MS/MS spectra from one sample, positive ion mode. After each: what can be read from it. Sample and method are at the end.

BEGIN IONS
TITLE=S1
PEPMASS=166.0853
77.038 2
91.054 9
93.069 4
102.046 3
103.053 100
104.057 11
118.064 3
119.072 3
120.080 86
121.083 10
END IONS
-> Tentatively Phenylalanine, NC(Cc1ccccc1)C(=O)O (C9H11NO2, [M+H]+). It comes off at 0.5 min.
Peaks: 120.080 C8H10N+; 103.053 C8H7+; 93.069 C7H9+; 91.054 C7H7+
Candidates for C9H11NO2 [M+H]+, with the chance of each: Phenylalanine, NC(Cc1ccccc1)C(=O)O 67%; not listed 33%

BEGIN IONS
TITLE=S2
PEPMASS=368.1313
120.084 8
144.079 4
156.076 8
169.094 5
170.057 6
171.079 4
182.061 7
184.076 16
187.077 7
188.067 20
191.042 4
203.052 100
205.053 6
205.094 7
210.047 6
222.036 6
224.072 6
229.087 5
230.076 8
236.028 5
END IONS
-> Tentative composition C15H23NNaO8+. It comes off at 0.5 min.
Peaks: 230.076 C11H13NNaO3+; 222.036 C8H9NNaO5+; 188.067 C9H11NNaO2+; 171.079 C12H11O+; 170.057 C9H9NNaO+; 156.076 C9H11NNa+; 144.079 C8H11NNa+

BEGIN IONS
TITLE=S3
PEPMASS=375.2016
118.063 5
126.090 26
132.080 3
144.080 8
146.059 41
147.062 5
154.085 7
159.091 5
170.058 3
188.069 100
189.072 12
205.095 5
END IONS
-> By mass alone: 159.091 C10H11N2+, 144.080 C10H10N+. Ranked ion formulas (unconfirmed): C19H27N4O4+ 0.15. It comes off at 0.9 min.

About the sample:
Sample origin: Homo sapiens
MS platform: maXis
Material: plasma
Dataset: S aureus infection biomarkers
